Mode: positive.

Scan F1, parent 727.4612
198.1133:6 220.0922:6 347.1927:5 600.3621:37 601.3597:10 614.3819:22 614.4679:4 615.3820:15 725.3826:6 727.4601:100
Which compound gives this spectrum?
Best ion formula, uncertain: C38H64N4NaO8+. Estimated probability 0.51. Retention 432 s.
Assigned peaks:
  727.4601 C38H64N4NaO8+ (precursor)
  615.3820 C32H54N3NaO7+•
  614.4679 C37H62N2O5+•
  220.0922 C7H14N3O5+
  198.1133 C10H16NO3+

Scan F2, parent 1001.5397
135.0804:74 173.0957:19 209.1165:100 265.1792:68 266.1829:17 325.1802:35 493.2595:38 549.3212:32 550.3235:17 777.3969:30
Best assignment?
Best ion formula, uncertain: C61H77O12+. Estimated probability 0.68. Retention 484 s.
Assigned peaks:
  777.3969 C48H57O9+
  493.2595 C30H37O6+
  325.1802 C21H25O3+
  265.1792 C16H25O3+
  209.1165 C12H17O3+
  173.0957 C12H13O+
  135.0804 C9H11O+

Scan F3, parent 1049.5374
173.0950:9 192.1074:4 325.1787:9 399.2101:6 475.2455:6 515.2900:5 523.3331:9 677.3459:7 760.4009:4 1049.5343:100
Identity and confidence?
Best ion formula, uncertain: C63H78NaO12+. This ion alone may not settle the call. Estimated probability 0.72. Retention 529 s.
Assigned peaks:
  1049.5343 C63H78NaO12+ (precursor)
  760.4009 C48H56O8+•
  515.2900 C35H40NaO2+
  173.0950 C12H13O+

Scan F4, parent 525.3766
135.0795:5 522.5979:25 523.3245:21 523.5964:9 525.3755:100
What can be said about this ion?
Best ion formula, uncertain: C28H54NaO7+. This scan alone may not settle the call. Retention 529 s.

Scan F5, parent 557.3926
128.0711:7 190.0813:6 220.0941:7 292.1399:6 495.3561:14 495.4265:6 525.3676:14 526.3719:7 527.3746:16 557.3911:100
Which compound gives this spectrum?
C31H54N2NaO5+; most likely C31H54N2O5 as [M+Na]+. No structure assigned. Estimated probability 0.94. Retention 513 s.
Structure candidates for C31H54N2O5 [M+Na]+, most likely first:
  0.33 CCCCCCCCCC(C)=CC(CC=CCCC(=O)N(C)C(COC)C(=O)N1CCCC1C(C)=O)OC
  0.67 not listed
Assigned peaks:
  557.3911 C31H54N2NaO5+ (precursor)
  525.3676 C30H50N2NaO4+
  220.0941 C10H15NNaO3+
  128.0711 C6H10NO2+

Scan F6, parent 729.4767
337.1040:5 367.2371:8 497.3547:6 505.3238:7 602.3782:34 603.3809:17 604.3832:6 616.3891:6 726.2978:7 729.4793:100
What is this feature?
C38H66N4NaO8+; most likely C38H66N4O8 as [M+Na]+. No structure assigned. This scan alone may not settle the call. Estimated probability 0.73. Retention 465 s.
Assigned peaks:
  729.4793 C38H66N4NaO8+ (precursor)
  616.3891 C32H55N3NaO7+
  603.3809 C31H54N3NaO7+•

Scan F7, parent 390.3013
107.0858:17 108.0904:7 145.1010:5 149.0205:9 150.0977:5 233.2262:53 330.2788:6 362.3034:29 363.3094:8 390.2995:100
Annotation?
Best ion formula, uncertain: C24H40NO3+. Estimated probability 0.73. Retention 482 s.
Assigned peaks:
  390.2995 C24H40NO3+ (precursor)
  362.3034 C23H40NO2+
  330.2788 C22H36NO+
  233.2262 C17H29+
  145.1010 C11H13+
  107.0858 C8H11+

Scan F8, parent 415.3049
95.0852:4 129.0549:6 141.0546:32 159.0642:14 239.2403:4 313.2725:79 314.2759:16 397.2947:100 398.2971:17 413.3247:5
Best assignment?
Best ion formula, uncertain: C23H43O6+. Retention 499 s.
Assigned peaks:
  397.2947 C23H41O5+
  313.2725 C19H37O3+
  159.0642 C7H11O4+
  141.0546 C7H9O3+
  129.0549 C6H9O3+
  95.0852 C7H11+

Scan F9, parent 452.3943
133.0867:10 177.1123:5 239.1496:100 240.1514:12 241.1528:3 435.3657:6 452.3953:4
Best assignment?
Tentatively CCCCCCCCCCCCCCOCCOCCOCCOCCOCCO or a related isomer (C24H50O6, [M+NH4]+). Estimated probability 0.51. Retention 468 s.
Structure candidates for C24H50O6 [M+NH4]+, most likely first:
  0.43 CCCCCCCCCCCCCCOCCOCCOCCOCCOCCO
  0.05 CCCCCCCCCCCCC(C)OCCOCCOCCOCCOCCO (in silico)
  0.52 not listed
Assigned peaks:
  452.3953 C24H54NO6+ (precursor)
  435.3657 C24H51O6+
  239.1496 C10H23O6+

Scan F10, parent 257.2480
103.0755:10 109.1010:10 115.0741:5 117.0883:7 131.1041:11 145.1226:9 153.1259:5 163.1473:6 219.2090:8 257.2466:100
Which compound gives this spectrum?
C16H33O2+; most likely C16H32O2 as [M+H]+. No structure assigned. Retention 520 s.

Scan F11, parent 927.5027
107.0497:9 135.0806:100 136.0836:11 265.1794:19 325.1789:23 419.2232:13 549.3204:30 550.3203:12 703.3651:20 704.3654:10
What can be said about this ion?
Best ion formula, uncertain: C54H67N6O8+. Estimated probability 0.56. Retention 513 s.
Assigned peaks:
  265.1794 C16H25O3+
  135.0806 C9H11O+
  107.0497 C7H7O+

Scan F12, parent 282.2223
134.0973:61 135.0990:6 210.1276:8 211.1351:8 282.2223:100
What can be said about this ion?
Tentatively N-phenyl-4-(2,4,4-trimethylpentan-2-yl)aniline, CC(C)(C)CC(C)(C)c1ccc(Nc2ccccc2)cc1 (C20H27N, [M+H]+). Class: Benzene and substituted derivatives. Estimated probability 0.58. Retention 509 s.
Structure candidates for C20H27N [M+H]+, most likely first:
  0.58 N-phenyl-4-(2,4,4-trimethylpentan-2-yl)aniline, CC(C)(C)CC(C)(C)c1ccc(Nc2ccccc2)cc1
  0.10 DBDPA, CC(C)(C)c1ccc(Nc2ccc(C(C)(C)C)cc2)cc1
  0.06 4-(2-methylheptan-2-yl)-N-phenylaniline, CCCCCC(C)(C)c1ccc(Nc2ccccc2)cc1
  0.26 not listed
Assigned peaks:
  282.2223 C20H28N+ (precursor)
  211.1351 C15H17N+•
  210.1276 C15H16N+
  134.0973 C9H12N+

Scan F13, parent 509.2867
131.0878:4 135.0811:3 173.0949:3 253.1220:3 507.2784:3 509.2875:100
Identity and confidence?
Best ion formula, uncertain: C29H42NaO6+. Estimated probability 0.75. Retention 455 s.
Assigned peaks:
  509.2875 C29H42NaO6+ (precursor)
  253.1220 C17H17O2+
  173.0949 C12H13O+
  135.0811 C9H11O+

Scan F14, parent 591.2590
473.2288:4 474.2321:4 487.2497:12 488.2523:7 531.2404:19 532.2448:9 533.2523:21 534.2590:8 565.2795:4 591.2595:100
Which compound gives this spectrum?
Best ion formula, uncertain: C32H40NaO9+. This scan alone may not settle the call. Estimated probability 0.76. Retention 509 s.
Assigned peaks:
  591.2595 C32H40NaO9+ (precursor)
  531.2404 C32H35O7+
  487.2497 C31H35O5+

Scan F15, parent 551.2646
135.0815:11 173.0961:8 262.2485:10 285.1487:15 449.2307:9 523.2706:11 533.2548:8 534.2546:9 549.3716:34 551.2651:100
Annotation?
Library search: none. Formula: undetermined. Losses from the precursor: H2O to 533.2548, CO to 523.2706. By mass alone: 135.0815 C9H11O+. Retention 461 s.

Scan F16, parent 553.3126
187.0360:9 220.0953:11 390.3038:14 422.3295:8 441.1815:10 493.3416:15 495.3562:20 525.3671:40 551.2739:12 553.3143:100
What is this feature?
The ion is C31H46NaO7+. This ion alone may not settle the call. Much of the strong signal is not assigned to this ion. Retention 492 s.

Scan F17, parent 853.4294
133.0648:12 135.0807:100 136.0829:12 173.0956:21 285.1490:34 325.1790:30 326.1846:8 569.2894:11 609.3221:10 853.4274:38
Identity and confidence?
Best ion formula, uncertain: C54H61O9+. Estimated probability 0.64. Retention 497 s.
Structure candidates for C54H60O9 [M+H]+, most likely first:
  0.21 CC1(C)c2ccc(cc2)OCC(O)COc2ccc(cc2)C(C)(C)c2ccc(cc2)OCC(O)COc2ccc(cc2)C(C)(C)c2ccc(cc2)OCC(O)COc2ccc1cc2
  0.05 C=C(C)c1ccc(OCC(O)COc2ccc(C(C)(C)c3ccc(OCC(O)COc4ccc(C(C)(C)c5ccc(OCC(O)COc6ccccc6)cc5)cc4)cc3)cc2)cc1 (in silico)
  0.04 CC(C)(c1ccc(O)cc1)c1ccc(OCC(O)COc2ccc(C(C)(C)c3ccc(OCC(O)COc4ccc(C(C)(C)c5ccc(OCC6CO6)cc5)cc4)cc3)cc2)cc1 (in silico)
  0.70 not listed
Assigned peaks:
  853.4274 C54H61O9+ (precursor)
  609.3221 C39H45O6+
  569.2894 C36H41O6+
  325.1790 C21H25O3+
  285.1490 C18H21O3+
  173.0956 C12H13O+
  135.0807 C9H11O+
  133.0648 C9H9O+

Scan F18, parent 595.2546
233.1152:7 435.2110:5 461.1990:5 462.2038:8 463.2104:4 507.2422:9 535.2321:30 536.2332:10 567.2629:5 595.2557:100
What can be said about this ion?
Best ion formula, uncertain: C34H35N4O6+. This scan alone may not settle the call. Estimated probability 0.77. Retention 447 s.
Structure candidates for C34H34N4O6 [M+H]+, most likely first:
  0.07 C=CC1=C(C)C(=O)N2CCc3c([nH]c(C=c4[nH]c5c(c4CCC(=O)O)CCC4=C(CC)C(=O)N=C4C=5)c3CCC(=O)O)C=C12
  0.05 C=C(O)c1c(C)c2[nH]c1=CC1=C(C)C(=C(C)O)C(=N1)C=C1N=C(C=C3N=C(C=2)C(C)=C3CCC(=O)O)C(CCC(=O)O)=C1C
  0.88 not listed
Assigned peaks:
  595.2557 C34H35N4O6+ (precursor)
  567.2629 C33H35N4O5+
  535.2321 C32H31N4O4+
  507.2422 C31H31N4O3+
  461.1990 C29H25N4O2+
  233.1152 C12H15N3O2+•

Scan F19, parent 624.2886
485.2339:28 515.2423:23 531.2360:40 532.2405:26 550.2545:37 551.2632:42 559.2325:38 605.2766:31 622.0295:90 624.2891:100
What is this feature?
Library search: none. Formula: undetermined. Retention 519 s.

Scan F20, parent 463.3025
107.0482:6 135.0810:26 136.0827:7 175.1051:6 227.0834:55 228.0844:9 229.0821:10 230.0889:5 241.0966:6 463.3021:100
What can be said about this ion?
Best ion formula, uncertain: C25H44NaO6+. Retention 509 s.
Assigned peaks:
  463.3021 C25H44NaO6+ (precursor)
  135.0810 C9H11O+
  107.0482 C7H7O+

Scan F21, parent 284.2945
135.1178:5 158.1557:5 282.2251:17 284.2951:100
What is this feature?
Best ion formula, uncertain: C18H38NO+. Retention 534 s.

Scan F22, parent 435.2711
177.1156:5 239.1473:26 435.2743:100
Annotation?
Best ion formula, uncertain: C23H40NaO6+. Retention 450 s.
Assigned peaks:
  435.2743 C23H40NaO6+ (precursor)
  239.1473 C10H23O6+

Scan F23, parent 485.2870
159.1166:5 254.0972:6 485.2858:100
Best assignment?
The ion is C27H42NaO6+. This ion alone may not settle the call. Retention 462 s.

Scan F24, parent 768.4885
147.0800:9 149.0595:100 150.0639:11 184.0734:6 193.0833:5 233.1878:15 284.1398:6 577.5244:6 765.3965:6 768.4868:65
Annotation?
C41H70NO12+; most likely C41H66O12 as [M+NH4]+. No structure assigned. Estimated probability 0.87. Retention 467 s.
Structure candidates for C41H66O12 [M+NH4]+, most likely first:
  0.46 CCCCCCCCc1ccc(OCCOCCOCCOCCOCCOCCOCCOCCOCCOCCOC(=O)c2ccccc2)cc1
  0.07 CC(C)(C)CC(C)(C)c1ccc(OCCOCCOCCOCCOCCOCCOCCOCCOCCOCCOC(=O)c2ccccc2)cc1 (in silico)
  0.47 not listed
Assigned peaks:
  768.4868 C41H70NO12+ (precursor)
  149.0595 C9H9O2+
  147.0800 C10H11O+

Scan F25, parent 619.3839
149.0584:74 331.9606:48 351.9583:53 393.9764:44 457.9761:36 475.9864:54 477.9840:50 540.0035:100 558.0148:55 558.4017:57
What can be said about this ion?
Best ion formula, uncertain: C35H55O9+. This scan alone may not settle the call. Much of the strong signal is not assigned to this ion. Retention 483 s.

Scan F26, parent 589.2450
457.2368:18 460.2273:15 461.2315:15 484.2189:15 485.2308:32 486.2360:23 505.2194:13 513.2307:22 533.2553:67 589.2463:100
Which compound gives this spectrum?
Tentatively C=CC1=C(C)c2cc3[nH]c(cc4nc(c5c6[nH]c(cc1n2)c(C)c6C(=O)C5C(O)OC)C(C=CC(=O)O)=C4C)c(C)c3C=C (C35H32N4O5, [M+H]+). Retention 524 s.

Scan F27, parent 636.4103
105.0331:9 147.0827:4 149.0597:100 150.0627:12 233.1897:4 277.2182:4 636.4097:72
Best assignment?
C35H58NO9+; most likely C35H54O9 as [M+NH4]+. No structure assigned. Class: Benzene and substituted derivatives. Estimated probability 0.89. Retention 481 s.
Structure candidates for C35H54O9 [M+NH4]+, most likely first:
  0.17 CC(C)(C)CC(C)(C)c1ccc(OCCOCCOCCOCCOCCOCCOCCOC(=O)c2ccccc2)cc1 (in silico)
  0.04 CCCCCCCCc1ccc(OCCOCCOCCOCCOCCOCCOCCOC(=O)c2ccccc2)cc1
  0.79 not listed
Assigned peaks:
  636.4097 C35H58NO9+ (precursor)
  233.1897 C16H25O+
  149.0597 C9H9O2+
  105.0331 C7H5O+

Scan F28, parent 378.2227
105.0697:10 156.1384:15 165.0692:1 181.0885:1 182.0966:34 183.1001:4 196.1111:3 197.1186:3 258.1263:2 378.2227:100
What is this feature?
Tentatively 4-(1-phenylethyl)-N-[4-(1-phenylethyl)phenyl]aniline, CC(c1ccccc1)c1ccc(Nc2ccc(C(C)c3ccccc3)cc2)cc1 (C28H27N, [M+H]+). Class: Benzene and substituted derivatives. Estimated probability 0.68. Retention 509 s.
Structure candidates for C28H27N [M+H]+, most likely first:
  0.68 4-(1-phenylethyl)-N-[4-(1-phenylethyl)phenyl]aniline, CC(c1ccccc1)c1ccc(Nc2ccc(C(C)c3ccccc3)cc2)cc1
  0.32 not listed
Assigned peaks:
  378.2227 C28H28N+ (precursor)
  258.1263 C19H16N+
  196.1111 C14H14N+
  182.0966 C13H12N+
  165.0692 C13H9+
  105.0697 C8H9+

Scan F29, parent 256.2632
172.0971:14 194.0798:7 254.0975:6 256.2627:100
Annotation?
Best ion formula, uncertain: C16H34NO+. Retention 460 s.

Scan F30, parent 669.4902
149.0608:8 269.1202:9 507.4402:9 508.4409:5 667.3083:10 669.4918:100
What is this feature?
The ion is C36H70NaO9+. This ion alone may not settle the call. Retention 476 s.

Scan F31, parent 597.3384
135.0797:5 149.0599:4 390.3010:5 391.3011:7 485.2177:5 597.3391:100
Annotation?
C33H50NaO8+; most likely C33H50O8 as [M+Na]+. No structure assigned. This ion alone may not settle the call. Estimated probability 0.78. Retention 486 s.
Assigned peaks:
  597.3391 C33H50NaO8+ (precursor)
  485.2177 C25H34NaO8+
  391.3011 C28H39O+
  149.0599 C9H9O2+
  135.0797 C9H11O+

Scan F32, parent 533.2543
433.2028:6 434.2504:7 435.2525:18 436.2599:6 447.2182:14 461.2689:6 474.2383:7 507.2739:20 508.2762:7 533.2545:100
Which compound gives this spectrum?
Best ion formula, uncertain: C33H33N4O3+. This scan alone may not settle the call. Estimated probability 0.62. Retention 527 s.
Assigned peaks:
  533.2545 C33H33N4O3+ (precursor)
  474.2383 C31H30N4O+•
  461.2689 C31H33N4+
  447.2182 C29H27N4O+
  435.2525 C29H31N4+
  434.2504 C31H32NO+
  433.2028 C28H25N4O+

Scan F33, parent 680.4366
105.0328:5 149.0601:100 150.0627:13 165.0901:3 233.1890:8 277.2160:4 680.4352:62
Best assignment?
Tentatively CCCCCCCCc1ccc(OCCOCCOCCOCCOCCOCCOCCOCCOC(=O)c2ccccc2)cc1 (C37H58O10, [M+NH4]+). Estimated probability 0.68. Retention 476 s.
Structure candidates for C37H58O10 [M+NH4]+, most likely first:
  0.68 CCCCCCCCc1ccc(OCCOCCOCCOCCOCCOCCOCCOCCOC(=O)c2ccccc2)cc1
  0.32 not listed
Assigned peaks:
  680.4352 C37H62NO10+ (precursor)
  233.1890 C16H25O+
  149.0601 C9H9O2+
  105.0328 C7H5O+

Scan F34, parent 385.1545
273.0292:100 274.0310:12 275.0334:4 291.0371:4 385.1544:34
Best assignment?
Likely 2-Ethylhexyl diphenyl phosphate, CCCCC(CC)COP(=O)(Oc1ccccc1)Oc1ccccc1 (C20H27O4P, [M+Na]+). Class: Organic phosphoric acids and derivatives. Estimated probability 0.86. Retention 448 s.
Structure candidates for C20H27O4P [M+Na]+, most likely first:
  0.86 2-Ethylhexyl diphenyl phosphate, CCCCC(CC)COP(=O)(Oc1ccccc1)Oc1ccccc1
  0.14 not listed
Assigned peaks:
  385.1544 C20H27NaO4P+ (precursor)
  273.0292 C12H11NaO4P+

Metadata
Species: Cyanobacteria
Instrument: maXis
Data set: Cyanobacteria Plate 32 33 34
